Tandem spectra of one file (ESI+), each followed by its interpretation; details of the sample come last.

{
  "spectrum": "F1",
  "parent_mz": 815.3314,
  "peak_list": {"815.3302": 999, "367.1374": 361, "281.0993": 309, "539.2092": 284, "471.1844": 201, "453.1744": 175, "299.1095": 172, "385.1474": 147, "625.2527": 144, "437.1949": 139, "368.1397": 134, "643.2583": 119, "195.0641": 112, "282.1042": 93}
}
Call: [M+Na]+ of C36H56O19, probably CC(O)CC(=O)OC(C)CC(=O)OC(C)CC(=O)OC(C)CC(=O)OC(C)CC(=O)OC(C)CC(=O)OC(C)CC(=O)OC(C)CC(=O)OC(C)CC(=O)O. Observed at 233 s.
Fragment ions: 815.3302 = C36H56NaO19+ precursor; 625.2527 = C23H45O19+; 299.1095 = C12H20NaO7+; 281.0993 = C12H18NaO6+; 195.0641 = C10H11O4+
Ranked candidates for C36H56O19 [M+Na]+: CC(O)CC(=O)OC(C)CC(=O)OC(C)CC(=O)OC(C)CC(=O)OC(C)CC(=O)OC(C)CC(=O)OC(C)CC(=O)OC(C)CC(=O)OC(C)CC(=O)O (0.74); none of these (0.26)

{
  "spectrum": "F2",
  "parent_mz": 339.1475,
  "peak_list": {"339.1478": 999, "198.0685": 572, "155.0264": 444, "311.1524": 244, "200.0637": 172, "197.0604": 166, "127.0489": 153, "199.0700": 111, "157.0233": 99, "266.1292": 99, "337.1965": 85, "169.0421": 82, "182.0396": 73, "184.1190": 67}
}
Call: Mass differences fit CO to 311.1524. Observed at 182 s.

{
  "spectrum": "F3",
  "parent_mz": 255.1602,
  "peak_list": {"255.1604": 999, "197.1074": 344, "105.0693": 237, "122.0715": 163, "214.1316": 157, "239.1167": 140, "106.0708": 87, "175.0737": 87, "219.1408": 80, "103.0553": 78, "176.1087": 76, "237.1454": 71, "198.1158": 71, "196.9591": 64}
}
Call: Small ions: 105.0693 C8H9+. Ranked ion formulas (unconfirmed): C15H19N4+, score 0.23. Observed at 163 s.

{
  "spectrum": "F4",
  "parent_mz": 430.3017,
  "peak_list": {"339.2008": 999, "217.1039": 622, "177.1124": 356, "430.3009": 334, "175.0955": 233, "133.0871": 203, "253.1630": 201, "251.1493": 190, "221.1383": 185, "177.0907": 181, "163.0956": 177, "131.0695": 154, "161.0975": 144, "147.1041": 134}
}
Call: Not annotated. Observed at 176 s.

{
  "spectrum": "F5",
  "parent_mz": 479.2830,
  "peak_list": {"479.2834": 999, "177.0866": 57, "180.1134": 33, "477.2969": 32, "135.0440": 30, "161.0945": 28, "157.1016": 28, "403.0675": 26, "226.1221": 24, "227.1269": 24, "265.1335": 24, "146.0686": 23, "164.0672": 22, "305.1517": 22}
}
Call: Small ions: 157.1016 C12H13+. Observed at 177 s.

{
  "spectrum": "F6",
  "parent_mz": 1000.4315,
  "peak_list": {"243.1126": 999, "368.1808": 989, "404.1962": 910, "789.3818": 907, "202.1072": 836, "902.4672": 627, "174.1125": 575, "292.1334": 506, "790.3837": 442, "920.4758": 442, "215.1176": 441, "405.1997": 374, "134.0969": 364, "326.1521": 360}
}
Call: Best ion formula, uncertain: C47H66N7O15S+. This scan alone may not settle the call. Observed at 188 s.
Fragment ions: 920.4758 = C47H66N7O12+ (SO3 lost); 902.4672 = C47H64N7O11+ (H2O4S lost); 215.1176 = C13H15N2O+; 174.1125 = C8H16NO3+; 134.0969 = C9H12N+

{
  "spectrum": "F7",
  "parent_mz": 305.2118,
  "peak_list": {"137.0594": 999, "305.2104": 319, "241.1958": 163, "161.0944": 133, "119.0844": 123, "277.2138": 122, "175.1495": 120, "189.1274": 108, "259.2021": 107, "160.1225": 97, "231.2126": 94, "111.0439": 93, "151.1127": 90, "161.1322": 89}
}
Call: Mass differences fit CH2O2 + H2O to 241.1958. Ranked ion formulas (unconfirmed): C19H29O3+, score 0.63. Assuming C19H29O3+: main product ions: 241.1958 C18H25+, 189.1274 C13H17O+, 161.1322 C12H17+, 137.0594 C8H9O2+, 119.0844 C9H11+, 111.0439 C6H7O2+. Observed at 243 s.

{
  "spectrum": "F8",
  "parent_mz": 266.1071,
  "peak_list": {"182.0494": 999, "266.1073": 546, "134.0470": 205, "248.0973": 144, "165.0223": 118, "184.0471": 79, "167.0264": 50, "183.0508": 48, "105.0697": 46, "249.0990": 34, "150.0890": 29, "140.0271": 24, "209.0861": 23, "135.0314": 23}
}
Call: [M+H]+ of C11H15N5OS, probably CSc1nc(NCC=C(C)CO)c2[nH]cnc2n1. Observed at 165 s.
Fragment ions: 266.1073 = C11H16N5OS+ precursor; 248.0973 = C11H14N5S+ (H2O lost); 182.0494 = C6H8N5S+ from *Nc1nc(SC)nc2nc[nH]c12; 167.0264 = C7H7N2OS+ (C4H9N3 lost); 165.0223 = C6H5N4S+ from *c1nc(SC)nc2nc[nH]c12; 105.0697 = C8H9+
Ranked candidates for C11H15N5OS [M+H]+: CSc1nc(NCC=C(C)CO)c2[nH]cnc2n1 (0.71); none of these (0.29)

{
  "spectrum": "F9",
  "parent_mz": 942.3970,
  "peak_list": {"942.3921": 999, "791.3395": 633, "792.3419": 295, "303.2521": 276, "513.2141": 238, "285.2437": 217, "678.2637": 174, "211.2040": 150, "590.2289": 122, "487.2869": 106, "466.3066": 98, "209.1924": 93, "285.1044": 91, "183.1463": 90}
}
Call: Best ion formula, uncertain: C42H65NNaO21+. This ion alone may not settle the call. Observed at 257 s.
Fragment ions: 942.3921 = C42H65NNaO21+ precursor; 678.2637 = C29H44NO17+; 466.3066 = C31H41NNaO+; 303.2521 = C17H35O4+; 285.2437 = C17H33O3+; 211.2040 = C14H27O+

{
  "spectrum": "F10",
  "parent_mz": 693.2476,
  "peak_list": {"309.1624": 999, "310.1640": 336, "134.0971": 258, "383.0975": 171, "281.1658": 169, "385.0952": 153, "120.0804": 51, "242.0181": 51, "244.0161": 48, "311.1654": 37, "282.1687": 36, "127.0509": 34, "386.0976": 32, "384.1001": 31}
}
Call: Small ions: 134.0971 C9H12N+, 120.0804 C8H10N+. Observed at 184 s.

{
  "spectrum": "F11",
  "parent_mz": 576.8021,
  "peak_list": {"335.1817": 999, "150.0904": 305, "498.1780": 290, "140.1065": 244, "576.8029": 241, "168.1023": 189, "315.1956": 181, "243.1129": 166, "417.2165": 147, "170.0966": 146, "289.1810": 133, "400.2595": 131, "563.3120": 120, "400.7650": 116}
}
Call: Small ions: 170.0966 C12H12N+. Observed at 205 s.

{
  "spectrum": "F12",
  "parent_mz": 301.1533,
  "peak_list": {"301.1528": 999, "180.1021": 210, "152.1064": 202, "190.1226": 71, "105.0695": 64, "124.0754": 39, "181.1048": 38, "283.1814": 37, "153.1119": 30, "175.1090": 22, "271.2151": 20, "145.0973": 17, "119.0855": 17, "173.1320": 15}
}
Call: [M+Na]+ of C15H22N2O3; best candidate, uncertain: santacruzamate A, CCOC(=O)NCCCC(=O)NCCc1ccccc1. This ion alone may not settle the call. Observed at 180 s.
Fragment ions: 301.1528 = C15H22N2NaO3+ precursor; 190.1226 = C12H16NO+; 180.1021 = C10H14NO2+; 175.1090 = C10H16NaO+; 173.1320 = C13H17+; 152.1064 = C9H14NO+; 145.0973 = C6H13N2O2+; 124.0754 = C7H10NO+; 119.0855 = C9H11+; 105.0695 = C8H9+

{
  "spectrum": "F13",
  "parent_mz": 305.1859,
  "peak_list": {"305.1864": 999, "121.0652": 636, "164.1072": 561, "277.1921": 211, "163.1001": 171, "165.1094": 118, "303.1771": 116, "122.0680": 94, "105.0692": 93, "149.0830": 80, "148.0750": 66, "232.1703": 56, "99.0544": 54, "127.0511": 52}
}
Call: C17H25N2O3+; most likely C17H24N2O3 as [M+H]+. No structure assigned. Observed at 176 s.
Fragment ions: 305.1864 = C17H25N2O3+ precursor; 277.1921 = C16H25N2O2+ (CO lost); 232.1703 = C15H22NO+ (C2H3NO2 lost); 164.1072 = C10H14NO+; 163.1001 = C10H13NO+•; 149.0830 = C9H11NO+•; 148.0750 = C9H10NO+; 127.0511 = C5H7N2O2+; 121.0652 = C8H9O+; 105.0692 = C8H9+; 99.0544 = C4H7N2O+

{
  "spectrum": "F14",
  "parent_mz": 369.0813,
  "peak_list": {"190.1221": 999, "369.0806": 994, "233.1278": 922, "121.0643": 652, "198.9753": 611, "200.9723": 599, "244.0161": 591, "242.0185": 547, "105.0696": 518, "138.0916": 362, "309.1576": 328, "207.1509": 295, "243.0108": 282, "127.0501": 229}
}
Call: Small ions: 138.0916 C8H12NO+, 105.0696 C8H9+. Observed at 179 s.

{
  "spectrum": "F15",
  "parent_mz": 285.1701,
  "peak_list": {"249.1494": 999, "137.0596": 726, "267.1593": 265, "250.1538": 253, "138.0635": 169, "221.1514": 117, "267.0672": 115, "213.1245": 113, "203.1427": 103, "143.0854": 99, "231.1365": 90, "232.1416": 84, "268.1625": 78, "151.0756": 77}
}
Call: C15H25O5+; most likely C15H24O5 as [M+H]+. No structure assigned. Observed at 184 s.
Fragment ions: 267.1593 = C15H23O4+ (H2O lost); 249.1494 = C15H21O3+ (2 H2O lost); 231.1365 = C15H19O2+ (3 H2O lost); 203.1427 = C14H19O+ (CH6O4 lost); 151.0756 = C9H11O2+; 143.0854 = C11H11+; 137.0596 = C8H9O2+

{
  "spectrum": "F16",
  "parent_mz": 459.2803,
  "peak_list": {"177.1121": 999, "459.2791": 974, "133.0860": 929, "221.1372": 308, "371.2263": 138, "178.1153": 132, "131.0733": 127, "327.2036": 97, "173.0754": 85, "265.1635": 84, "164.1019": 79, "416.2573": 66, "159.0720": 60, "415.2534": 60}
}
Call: [M+H]+ of C20H42O11; best candidate, uncertain: decaethylene glycol, OCCOCCOCCOCCOCCOCCOCCOCCOCCOCCO. Observed at 161 s.
Fragment ions: 459.2791 = C20H43O11+ precursor; 415.2534 = C18H39O10+ (C2H4O lost); 371.2263 = C16H35O9+ (C4H8O2 lost); 265.1635 = C12H25O6+; 221.1372 = C10H21O5+; 177.1121 = C8H17O4+; 133.0860 = C6H13O3+
Ranked candidates for C20H42O11 [M+H]+: decaethylene glycol, OCCOCCOCCOCCOCCOCCOCCOCCOCCOCCO (0.62); none of these (0.38)

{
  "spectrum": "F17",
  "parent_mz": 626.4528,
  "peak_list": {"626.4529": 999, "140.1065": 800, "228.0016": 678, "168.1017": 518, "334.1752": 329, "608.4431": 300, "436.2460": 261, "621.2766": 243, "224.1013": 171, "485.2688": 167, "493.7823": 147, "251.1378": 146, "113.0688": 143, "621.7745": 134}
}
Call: Mass differences fit H2O to 608.4431. Observed at 199 s.

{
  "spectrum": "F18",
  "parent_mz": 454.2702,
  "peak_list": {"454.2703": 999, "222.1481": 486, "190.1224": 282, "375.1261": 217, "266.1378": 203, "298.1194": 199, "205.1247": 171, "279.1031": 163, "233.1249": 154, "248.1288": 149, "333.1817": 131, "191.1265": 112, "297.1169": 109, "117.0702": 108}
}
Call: Small ions: 117.0702 C9H9+. Observed at 207 s.

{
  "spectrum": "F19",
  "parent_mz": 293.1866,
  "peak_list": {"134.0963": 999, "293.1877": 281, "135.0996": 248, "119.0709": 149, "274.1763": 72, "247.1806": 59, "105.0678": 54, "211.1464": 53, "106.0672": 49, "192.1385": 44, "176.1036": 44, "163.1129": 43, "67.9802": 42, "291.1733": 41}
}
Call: Ranked ion formulas (unconfirmed): C16H25N2O3+, score 0.86. The first would be C16H24N2O3 as [M+H]+. Assuming C16H25N2O3+: main product ions: 247.1806 C15H23N2O+, 192.1385 C12H18NO+, 134.0963 C9H12N+, 119.0709 C5H11O3+. Observed at 158 s.

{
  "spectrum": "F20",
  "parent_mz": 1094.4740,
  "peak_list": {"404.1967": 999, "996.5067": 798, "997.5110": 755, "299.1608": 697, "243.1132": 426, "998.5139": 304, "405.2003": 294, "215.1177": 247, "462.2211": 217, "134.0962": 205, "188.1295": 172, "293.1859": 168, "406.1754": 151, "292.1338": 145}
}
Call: Small ions: 134.0962 C9H12N+. Observed at 199 s.

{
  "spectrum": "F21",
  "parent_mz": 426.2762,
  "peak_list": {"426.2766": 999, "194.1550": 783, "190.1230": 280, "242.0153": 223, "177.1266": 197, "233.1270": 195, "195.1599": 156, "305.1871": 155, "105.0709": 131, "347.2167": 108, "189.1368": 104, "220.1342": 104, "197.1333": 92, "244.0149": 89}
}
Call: Unknown. Observed at 204 s.

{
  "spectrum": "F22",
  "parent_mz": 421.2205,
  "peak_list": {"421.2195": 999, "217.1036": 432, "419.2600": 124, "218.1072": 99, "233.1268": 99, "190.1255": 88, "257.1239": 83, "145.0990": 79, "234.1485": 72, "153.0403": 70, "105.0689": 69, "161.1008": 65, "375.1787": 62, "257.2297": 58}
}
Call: Mass differences fit C2H6O to 375.1787. Observed at 193 s.

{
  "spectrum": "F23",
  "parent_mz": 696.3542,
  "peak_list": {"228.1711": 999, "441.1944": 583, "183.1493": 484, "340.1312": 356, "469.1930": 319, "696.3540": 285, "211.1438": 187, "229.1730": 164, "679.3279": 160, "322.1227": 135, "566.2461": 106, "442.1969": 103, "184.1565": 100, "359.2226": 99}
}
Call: Mass differences fit NH3 to 679.3279. Observed at 214 s.

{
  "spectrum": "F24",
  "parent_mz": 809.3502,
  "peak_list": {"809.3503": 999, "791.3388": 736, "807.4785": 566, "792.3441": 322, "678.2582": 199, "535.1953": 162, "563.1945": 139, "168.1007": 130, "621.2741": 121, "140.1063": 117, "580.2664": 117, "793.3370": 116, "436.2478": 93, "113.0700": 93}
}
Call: Mass differences fit H2O to 791.3388. Observed at 197 s.

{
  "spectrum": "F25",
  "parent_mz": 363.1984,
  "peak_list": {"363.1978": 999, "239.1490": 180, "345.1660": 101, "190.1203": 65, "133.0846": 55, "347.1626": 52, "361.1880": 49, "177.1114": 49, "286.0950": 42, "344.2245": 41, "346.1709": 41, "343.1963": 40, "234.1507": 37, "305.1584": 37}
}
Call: Not annotated. Observed at 165 s.

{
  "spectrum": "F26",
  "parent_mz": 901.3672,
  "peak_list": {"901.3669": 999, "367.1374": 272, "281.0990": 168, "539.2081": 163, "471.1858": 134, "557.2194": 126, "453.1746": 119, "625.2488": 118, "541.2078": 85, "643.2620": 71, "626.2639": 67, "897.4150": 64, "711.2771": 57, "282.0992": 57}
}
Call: [M+Na]+ of C40H62O21, probably CC(O)CC(=O)OC(C)CC(=O)OC(C)CC(=O)OC(C)CC(=O)OC(C)CC(=O)OC(C)CC(=O)OC(C)CC(=O)OC(C)CC(=O)OC(C)CC(=O)OC(C)CC(=O)O. Likely class: Carboxylic acids and derivatives. Observed at 259 s.
Fragment ions: 901.3669 = C40H62NaO21+ precursor; 541.2078 = C20H38NaO15+; 281.0990 = C12H18NaO6+
Ranked candidates for C40H62O21 [M+Na]+: CC(O)CC(=O)OC(C)CC(=O)OC(C)CC(=O)OC(C)CC(=O)OC(C)CC(=O)OC(C)CC(=O)OC(C)CC(=O)OC(C)CC(=O)OC(C)CC(=O)OC(C)CC(=O)O (0.73); none of these (0.27)

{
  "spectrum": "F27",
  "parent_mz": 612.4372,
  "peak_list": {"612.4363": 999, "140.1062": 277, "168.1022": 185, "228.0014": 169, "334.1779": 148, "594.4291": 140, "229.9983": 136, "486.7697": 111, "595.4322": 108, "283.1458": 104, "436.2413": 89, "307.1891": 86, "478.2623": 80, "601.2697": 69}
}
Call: No confident match or formula. Observed at 192 s.

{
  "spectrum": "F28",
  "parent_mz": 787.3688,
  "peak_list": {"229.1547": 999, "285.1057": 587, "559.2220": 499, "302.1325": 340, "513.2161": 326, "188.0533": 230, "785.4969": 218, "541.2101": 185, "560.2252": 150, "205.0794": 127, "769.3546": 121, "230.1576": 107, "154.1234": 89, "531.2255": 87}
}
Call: Mass differences fit H2O to 769.3546. Small ions: 154.1234 C9H16NO+. Observed at 197 s.

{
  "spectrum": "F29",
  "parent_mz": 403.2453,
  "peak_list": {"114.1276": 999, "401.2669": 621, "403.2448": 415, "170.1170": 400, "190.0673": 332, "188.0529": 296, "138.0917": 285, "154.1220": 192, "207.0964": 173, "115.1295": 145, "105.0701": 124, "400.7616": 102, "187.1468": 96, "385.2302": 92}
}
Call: Small ions: 138.0917 C8H12NO+, 114.1276 C7H16N+, 105.0701 C8H9+. Observed at 210 s.

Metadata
Species: Cyanobacteria
Instrument: maXis
Project: Cyanobacteria Plate 32 33 34
Tags: cyanobacterial extracts
Repository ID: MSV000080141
